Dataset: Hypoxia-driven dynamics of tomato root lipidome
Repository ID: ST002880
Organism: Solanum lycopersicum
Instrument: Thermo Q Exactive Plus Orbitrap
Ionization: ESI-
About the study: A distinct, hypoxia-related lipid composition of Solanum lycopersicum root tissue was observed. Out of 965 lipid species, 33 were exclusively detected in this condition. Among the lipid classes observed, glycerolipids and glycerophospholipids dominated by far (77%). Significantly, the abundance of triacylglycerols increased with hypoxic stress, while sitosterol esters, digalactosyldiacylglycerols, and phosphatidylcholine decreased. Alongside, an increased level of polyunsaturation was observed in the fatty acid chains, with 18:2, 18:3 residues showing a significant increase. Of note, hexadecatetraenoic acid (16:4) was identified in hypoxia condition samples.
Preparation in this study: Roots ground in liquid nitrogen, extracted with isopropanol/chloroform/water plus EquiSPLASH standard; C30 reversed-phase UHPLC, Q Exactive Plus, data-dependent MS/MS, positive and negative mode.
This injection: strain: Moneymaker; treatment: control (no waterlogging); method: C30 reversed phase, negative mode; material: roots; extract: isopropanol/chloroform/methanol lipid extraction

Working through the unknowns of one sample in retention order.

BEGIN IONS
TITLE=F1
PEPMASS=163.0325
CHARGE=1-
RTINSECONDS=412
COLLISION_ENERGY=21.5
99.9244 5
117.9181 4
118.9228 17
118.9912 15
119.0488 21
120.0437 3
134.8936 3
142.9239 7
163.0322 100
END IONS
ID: Likely inorganic or metal-containing ion. (p = 0.80) The spectrum may be mixed.

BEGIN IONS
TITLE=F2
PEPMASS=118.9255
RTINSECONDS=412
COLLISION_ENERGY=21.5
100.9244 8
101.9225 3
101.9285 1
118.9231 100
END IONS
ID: Likely inorganic or metal-containing ion. (p = 0.80) The spectrum may be mixed.

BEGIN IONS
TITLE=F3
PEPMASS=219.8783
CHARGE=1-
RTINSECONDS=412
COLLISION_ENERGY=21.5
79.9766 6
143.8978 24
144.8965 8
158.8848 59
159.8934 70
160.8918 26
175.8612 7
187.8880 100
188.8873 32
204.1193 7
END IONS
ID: Likely inorganic or metal-containing ion. (p = 0.80) The spectrum may be mixed.

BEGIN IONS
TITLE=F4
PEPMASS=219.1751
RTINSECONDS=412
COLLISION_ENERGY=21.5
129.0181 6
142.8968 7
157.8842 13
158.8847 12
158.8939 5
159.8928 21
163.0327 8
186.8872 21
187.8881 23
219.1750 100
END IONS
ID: Likely inorganic or metal-containing ion. A better scan would help confirm this. (p = 0.78) The spectrum may be mixed.

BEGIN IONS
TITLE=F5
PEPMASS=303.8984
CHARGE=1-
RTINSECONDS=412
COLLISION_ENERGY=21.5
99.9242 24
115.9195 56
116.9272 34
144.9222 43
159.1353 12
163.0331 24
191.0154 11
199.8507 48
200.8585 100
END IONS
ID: Likely inorganic or metal-containing ion. (p = 0.80)

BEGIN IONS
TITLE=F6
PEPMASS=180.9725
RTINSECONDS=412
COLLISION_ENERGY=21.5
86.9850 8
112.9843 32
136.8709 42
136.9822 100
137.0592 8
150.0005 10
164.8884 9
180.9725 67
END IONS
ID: Likely inorganic or metal-containing ion. (p = 0.80)

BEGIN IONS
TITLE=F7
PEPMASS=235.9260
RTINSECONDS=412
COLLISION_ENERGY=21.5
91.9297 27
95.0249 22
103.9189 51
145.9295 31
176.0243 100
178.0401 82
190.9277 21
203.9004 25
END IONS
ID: Likely inorganic or metal-containing ion. A better scan would help confirm this. (p = 0.78)

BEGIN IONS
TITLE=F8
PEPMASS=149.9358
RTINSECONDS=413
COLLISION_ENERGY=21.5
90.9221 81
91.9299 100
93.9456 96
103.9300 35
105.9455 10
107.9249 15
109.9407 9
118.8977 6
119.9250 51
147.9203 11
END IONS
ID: Likely inorganic or metal-containing ion. (p = 0.80)

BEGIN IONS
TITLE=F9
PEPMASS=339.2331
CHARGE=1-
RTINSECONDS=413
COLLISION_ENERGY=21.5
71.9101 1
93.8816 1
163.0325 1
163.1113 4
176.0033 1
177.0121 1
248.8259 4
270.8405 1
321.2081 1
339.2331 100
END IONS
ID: Composition C23H31O2-; not identified further.

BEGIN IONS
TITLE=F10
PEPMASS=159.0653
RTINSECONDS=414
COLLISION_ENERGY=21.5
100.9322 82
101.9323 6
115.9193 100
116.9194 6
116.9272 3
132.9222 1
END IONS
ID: Likely inorganic or metal-containing ion. (p = 0.80) The spectrum may be mixed.

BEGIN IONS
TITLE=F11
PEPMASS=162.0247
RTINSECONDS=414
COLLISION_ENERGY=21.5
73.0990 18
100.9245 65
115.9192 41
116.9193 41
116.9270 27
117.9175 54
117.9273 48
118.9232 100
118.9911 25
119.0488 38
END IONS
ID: Likely inorganic or metal-containing ion. (p = 0.80) The spectrum may be mixed.

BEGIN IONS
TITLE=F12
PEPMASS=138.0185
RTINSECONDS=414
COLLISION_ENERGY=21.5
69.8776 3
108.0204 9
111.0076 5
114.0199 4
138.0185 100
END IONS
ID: Likely inorganic or metal-containing ion. A better scan would help confirm this. (p = 0.78)

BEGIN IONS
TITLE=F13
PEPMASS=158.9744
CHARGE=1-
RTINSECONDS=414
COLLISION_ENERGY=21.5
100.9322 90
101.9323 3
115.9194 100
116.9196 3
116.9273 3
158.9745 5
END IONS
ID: Likely inorganic or metal-containing ion. (p = 0.80)

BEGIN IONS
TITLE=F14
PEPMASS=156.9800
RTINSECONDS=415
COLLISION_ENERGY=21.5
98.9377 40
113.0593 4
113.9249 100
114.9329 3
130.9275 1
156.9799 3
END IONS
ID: Likely inorganic or metal-containing ion. (p = 0.80)

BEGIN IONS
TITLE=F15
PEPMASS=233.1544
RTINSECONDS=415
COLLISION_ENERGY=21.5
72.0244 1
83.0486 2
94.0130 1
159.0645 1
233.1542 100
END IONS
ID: Tentative composition C15H21O2-. A better scan would help confirm this.

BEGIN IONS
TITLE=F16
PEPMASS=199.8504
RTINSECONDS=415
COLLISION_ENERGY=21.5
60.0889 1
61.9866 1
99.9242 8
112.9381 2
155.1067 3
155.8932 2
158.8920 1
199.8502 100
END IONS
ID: Likely inorganic or metal-containing ion. (p = 0.80)

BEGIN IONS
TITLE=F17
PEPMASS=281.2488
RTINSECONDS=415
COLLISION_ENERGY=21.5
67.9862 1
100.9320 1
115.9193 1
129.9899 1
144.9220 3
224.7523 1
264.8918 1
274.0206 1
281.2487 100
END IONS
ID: Tentative composition C18H33O2-.

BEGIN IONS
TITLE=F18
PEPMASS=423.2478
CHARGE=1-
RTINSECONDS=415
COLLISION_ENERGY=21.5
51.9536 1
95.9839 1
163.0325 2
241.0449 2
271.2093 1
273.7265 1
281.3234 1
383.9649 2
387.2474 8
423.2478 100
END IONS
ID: Tentative formulas, best first: C26H35N2OS- (score 0.09, explains 32%). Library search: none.

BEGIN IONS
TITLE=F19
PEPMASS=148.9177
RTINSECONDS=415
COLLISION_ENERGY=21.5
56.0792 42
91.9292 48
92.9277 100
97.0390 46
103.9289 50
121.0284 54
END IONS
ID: Likely inorganic or metal-containing ion. A better scan would help confirm this. (p = 0.78)

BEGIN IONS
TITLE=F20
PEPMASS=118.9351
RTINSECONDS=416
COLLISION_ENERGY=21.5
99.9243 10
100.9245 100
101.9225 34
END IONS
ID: Likely inorganic or metal-containing ion. A better scan would help confirm this. (p = 0.78) The spectrum may be mixed.

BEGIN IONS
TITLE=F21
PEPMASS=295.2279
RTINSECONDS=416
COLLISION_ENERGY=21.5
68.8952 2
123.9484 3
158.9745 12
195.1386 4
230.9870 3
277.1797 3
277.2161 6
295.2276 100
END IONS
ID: Composition C18H31O3-; not identified further.

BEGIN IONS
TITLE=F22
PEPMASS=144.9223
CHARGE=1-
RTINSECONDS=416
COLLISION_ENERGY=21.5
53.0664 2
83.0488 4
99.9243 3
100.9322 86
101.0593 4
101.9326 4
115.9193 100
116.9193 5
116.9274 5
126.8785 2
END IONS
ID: Likely inorganic or metal-containing ion. (p = 0.80)

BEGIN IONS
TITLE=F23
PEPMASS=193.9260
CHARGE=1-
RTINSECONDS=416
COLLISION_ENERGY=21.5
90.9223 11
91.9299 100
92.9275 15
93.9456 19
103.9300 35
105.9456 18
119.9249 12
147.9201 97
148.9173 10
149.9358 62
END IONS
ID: Likely inorganic or metal-containing ion. (p = 0.80)

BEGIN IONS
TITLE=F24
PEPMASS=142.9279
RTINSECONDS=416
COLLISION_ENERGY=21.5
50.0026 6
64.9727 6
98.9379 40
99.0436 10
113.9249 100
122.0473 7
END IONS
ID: Likely inorganic or metal-containing ion. A better scan would help confirm this. (p = 0.78)

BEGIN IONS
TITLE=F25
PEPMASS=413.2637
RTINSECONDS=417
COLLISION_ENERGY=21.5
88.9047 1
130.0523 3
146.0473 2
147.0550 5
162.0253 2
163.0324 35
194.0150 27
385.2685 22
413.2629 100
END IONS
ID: Losses from the precursor: CO to 385.2685. No formula scored well. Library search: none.

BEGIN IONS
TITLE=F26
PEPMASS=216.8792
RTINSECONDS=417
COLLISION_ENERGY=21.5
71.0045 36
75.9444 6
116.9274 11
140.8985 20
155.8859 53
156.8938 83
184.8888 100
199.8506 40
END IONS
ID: Likely inorganic or metal-containing ion. (p = 0.80)

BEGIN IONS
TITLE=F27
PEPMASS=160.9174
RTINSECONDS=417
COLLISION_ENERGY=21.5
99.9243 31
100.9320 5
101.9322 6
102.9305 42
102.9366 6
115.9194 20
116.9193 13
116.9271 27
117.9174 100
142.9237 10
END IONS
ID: Likely inorganic or metal-containing ion. (p = 0.80) The spectrum may be mixed.

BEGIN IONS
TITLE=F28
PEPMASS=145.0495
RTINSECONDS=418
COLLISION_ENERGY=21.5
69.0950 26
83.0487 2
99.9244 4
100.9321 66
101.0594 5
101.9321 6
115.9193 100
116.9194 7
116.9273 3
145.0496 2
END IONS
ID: Likely inorganic or metal-containing ion. (p = 0.80) The spectrum may be mixed.

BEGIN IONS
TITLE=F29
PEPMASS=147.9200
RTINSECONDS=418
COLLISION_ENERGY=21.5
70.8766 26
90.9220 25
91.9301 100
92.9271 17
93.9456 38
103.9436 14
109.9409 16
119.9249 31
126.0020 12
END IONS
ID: Likely inorganic or metal-containing ion. (p = 0.80)

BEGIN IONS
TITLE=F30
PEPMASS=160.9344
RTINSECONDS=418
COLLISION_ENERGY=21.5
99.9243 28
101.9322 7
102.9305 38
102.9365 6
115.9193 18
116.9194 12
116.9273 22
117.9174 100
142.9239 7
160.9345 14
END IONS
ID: Likely inorganic or metal-containing ion. (p = 0.80) The spectrum may be mixed.
